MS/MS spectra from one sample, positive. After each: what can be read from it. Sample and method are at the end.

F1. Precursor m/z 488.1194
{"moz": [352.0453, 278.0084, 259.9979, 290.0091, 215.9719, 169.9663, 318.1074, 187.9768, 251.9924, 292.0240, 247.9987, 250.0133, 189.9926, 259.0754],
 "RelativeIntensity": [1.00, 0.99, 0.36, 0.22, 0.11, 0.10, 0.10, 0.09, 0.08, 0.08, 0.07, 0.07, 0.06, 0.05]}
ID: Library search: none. Formula: undetermined. Retention time: 1.9 min.

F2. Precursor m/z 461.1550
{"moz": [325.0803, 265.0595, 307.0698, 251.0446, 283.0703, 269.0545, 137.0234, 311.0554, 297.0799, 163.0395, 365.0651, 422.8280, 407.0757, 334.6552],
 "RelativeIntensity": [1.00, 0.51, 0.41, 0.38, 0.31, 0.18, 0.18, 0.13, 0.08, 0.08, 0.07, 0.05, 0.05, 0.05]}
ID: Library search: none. Ranked ion formulas (unconfirmed): C22H25N2O9+ (83% of fragment height). Retention time: 1.9 min.

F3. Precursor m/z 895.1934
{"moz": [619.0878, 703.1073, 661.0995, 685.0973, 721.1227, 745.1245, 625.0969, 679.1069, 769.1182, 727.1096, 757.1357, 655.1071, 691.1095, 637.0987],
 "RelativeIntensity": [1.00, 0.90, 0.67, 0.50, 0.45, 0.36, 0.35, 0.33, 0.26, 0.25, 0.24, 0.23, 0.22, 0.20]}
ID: C42H39O22+; most likely C42H38O22 as [M+H]+. No structure assigned. Retention time: 2.0 min.

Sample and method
Organism or sample type: Phlox paniculata
Mass spectrometer: Orbitrap Fusion
Material: leaf
Setting: botanical garden, adult live plants
Title: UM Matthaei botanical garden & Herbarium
